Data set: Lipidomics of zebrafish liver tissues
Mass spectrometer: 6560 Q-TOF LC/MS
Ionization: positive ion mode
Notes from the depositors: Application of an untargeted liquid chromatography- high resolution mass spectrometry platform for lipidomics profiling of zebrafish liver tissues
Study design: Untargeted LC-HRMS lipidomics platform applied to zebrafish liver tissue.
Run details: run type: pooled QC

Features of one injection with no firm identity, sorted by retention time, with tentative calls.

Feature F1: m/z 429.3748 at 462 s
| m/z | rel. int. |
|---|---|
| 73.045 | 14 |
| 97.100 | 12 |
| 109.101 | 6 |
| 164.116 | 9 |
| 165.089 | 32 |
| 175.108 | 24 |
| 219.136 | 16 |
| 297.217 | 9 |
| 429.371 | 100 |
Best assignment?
Ion formula C29H49O2+; adduct and structure open. This scan alone may not settle the call.

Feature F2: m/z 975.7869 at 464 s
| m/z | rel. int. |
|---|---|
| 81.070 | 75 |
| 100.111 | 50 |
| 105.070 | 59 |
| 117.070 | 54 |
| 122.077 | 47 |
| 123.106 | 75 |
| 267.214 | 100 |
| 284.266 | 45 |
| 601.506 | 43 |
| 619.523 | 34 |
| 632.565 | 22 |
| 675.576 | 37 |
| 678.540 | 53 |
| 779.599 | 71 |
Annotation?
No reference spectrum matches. Formula: undetermined. Small ions: 117.070 C9H9+, 105.070 C8H9+, 81.070 C6H9+.

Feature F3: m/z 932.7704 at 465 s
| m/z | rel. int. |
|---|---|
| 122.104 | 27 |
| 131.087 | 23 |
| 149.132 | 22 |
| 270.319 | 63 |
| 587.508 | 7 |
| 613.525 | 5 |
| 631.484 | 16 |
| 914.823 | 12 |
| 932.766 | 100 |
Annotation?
Ion formula probably C60H102NO6+. This scan alone may not settle the call.

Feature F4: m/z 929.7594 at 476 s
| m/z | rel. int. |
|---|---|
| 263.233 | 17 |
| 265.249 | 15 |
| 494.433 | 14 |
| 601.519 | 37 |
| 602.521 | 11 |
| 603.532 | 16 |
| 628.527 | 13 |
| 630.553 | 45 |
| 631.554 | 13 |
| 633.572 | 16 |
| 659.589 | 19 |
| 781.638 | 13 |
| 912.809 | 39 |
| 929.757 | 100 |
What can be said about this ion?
Ion formula probably C61H99O6+. What was isolated is the M+2 isotope of that ion.

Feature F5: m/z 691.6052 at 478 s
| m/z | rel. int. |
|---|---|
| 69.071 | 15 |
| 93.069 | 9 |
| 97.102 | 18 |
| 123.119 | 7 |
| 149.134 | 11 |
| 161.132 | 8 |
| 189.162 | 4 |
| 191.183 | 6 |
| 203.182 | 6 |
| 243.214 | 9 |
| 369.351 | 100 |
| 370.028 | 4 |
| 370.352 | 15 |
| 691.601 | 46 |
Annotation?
Ion formula probably C45H80NaO3+.
Fragment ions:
- 93.069 C7H9+
- 161.132 C12H17+
- 369.351 C27H45+
- 691.601 C45H80NaO3+ precursor
Chance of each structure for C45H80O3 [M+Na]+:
- CCCCCCC(O)CCCCCCCCCCC(=O)OC1CCC2(C)C(=CCC3C2CCC2(C)C(C(C)CCCC(C)C)CCC32)C1 0.43
- something else 0.57

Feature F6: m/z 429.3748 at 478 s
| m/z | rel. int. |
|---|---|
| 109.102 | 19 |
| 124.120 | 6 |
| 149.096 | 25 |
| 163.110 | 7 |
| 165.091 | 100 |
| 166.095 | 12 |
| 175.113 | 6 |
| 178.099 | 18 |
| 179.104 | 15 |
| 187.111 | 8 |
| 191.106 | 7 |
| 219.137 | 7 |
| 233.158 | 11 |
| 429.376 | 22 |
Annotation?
Ion formula probably C29H49O2+.
Fragment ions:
- 109.102 C8H13+
- 149.096 C10H13O+
- 165.091 C10H13O2+
- 178.099 C11H14O2+•
- 187.111 C13H15O+
- 191.106 C12H15O2+
- 219.137 C14H19O2+
- 429.376 C29H49O2+ precursor

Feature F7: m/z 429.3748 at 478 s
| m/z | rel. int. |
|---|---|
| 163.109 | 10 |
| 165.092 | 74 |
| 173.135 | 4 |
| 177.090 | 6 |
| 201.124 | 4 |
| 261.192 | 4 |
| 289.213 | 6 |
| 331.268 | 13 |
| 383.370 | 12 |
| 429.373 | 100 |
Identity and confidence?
Ion formula probably C29H49O2+.
Fragment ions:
- 165.092 C10H13O2+
- 177.090 C11H13O2+
- 429.373 C29H49O2+ precursor

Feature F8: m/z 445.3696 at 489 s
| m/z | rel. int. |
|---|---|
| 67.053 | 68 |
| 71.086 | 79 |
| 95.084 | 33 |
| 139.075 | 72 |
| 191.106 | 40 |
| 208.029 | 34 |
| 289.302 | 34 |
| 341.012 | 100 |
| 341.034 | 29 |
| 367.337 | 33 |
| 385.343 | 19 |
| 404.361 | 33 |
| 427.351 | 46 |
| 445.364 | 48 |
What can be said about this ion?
Ion formula probably C29H49O3+. This scan alone may not settle the call.

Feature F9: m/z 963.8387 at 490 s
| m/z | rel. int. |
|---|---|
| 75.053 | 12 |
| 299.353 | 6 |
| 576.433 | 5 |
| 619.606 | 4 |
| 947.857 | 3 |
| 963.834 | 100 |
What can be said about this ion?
Ion formula probably C61H112NaO6+. Another ion of the same compound would help confirm this.

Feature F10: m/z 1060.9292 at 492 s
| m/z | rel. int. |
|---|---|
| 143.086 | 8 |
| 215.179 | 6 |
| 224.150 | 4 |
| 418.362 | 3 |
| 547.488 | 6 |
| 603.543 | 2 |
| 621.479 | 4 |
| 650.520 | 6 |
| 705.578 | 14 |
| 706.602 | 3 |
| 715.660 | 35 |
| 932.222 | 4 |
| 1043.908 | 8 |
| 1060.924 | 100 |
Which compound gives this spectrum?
Ion formula probably C69H122NO6+.
Fragment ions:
- 143.086 C11H11+
- 215.179 C16H23+
- 224.150 C9H22NO5+
- 705.578 C47H77O4+
- 706.602 C43H80NO6+
- 715.660 C47H87O4+
- 1060.924 C69H122NO6+ precursor

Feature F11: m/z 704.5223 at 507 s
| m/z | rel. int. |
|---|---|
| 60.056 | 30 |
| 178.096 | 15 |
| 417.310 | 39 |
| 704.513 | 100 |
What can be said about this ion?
Ion formula probably C34H74NO13+. This scan alone may not settle the call.

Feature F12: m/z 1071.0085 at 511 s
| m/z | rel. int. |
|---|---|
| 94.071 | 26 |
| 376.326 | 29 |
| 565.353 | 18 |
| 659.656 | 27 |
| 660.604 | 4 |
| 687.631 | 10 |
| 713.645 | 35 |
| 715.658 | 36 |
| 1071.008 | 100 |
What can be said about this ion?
Ion formula C69H132NO6+; adduct and structure open. Likely class: Glycerolipids. This scan alone may not settle the call.
Fragment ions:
- 660.604 C43H80O4+•
- 687.631 C45H83O4+
- 713.645 C47H85O4+
- 715.658 C47H87O4+
- 1071.008 C69H132NO6+ precursor

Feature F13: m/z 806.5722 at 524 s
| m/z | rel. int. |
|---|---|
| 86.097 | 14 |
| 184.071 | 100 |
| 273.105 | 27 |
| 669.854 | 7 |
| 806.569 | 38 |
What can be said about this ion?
Ion formula probably C46H81NO8P+. This scan alone may not settle the call.

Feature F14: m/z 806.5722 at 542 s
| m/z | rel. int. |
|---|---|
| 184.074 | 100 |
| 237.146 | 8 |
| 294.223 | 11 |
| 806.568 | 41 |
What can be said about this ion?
C46H81NO8P+; most likely C46H80NO8P as [M+H]+. No structure assigned. Likely class: Glycerophospholipids.
Fragment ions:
- 184.074 C5H15NO4P+
- 294.223 C21H28N+
- 806.568 C46H81NO8P+ precursor

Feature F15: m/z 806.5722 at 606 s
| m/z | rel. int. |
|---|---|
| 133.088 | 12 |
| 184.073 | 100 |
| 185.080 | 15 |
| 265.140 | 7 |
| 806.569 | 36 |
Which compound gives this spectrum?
C46H81NO8P+; most likely C46H80NO8P as [M+H]+. No structure assigned. Likely class: Glycerophospholipids.
Fragment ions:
- 184.073 C5H15NO4P+
- 185.080 C9H13O4+
- 806.569 C46H81NO8P+ precursor

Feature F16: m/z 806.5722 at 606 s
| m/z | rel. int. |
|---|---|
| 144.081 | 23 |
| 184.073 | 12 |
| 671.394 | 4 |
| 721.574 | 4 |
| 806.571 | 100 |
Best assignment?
A weak lead: PC 38:6, C46H80NO8P, [M+H]+.
Fragment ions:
- 144.081 C10H10N+
- 184.073 C5H15NO4P+
- 721.574 C43H80NO5P+•
- 806.571 C46H81NO8P+ precursor

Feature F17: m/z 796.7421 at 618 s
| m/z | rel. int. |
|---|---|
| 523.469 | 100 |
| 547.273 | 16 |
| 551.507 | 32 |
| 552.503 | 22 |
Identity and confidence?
C49H98NO6+; most likely C49H94O6 as [M+NH4]+. No structure assigned. Likely class: Glycerolipids. This scan alone may not settle the call.
Fragment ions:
- 523.469 C33H63O4+

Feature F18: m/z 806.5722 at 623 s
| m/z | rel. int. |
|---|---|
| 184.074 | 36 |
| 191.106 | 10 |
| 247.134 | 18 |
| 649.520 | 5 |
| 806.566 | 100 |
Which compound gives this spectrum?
C46H81NO8P+; most likely C46H80NO8P as [M+H]+. No structure assigned. Likely class: Glycerophospholipids.
Fragment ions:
- 191.106 C12H15O2+
- 247.134 C15H19O3+
- 806.566 C46H81NO8P+ precursor

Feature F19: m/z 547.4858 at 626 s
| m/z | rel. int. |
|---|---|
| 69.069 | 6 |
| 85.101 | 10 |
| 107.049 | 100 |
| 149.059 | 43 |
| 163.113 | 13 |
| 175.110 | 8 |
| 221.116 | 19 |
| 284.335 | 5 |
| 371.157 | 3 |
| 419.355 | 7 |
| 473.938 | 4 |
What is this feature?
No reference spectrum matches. Formula: undetermined. Small ions: 163.113 C11H15O+, 85.101 C6H13+, 69.069 C5H9+.

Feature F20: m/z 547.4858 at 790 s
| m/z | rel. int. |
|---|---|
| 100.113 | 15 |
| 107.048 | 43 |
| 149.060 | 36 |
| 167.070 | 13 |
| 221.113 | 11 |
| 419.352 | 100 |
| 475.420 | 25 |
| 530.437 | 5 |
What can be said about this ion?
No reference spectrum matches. Tentative formulas, best first: C34H63N2O3+ (score 0.24, explains 64%).
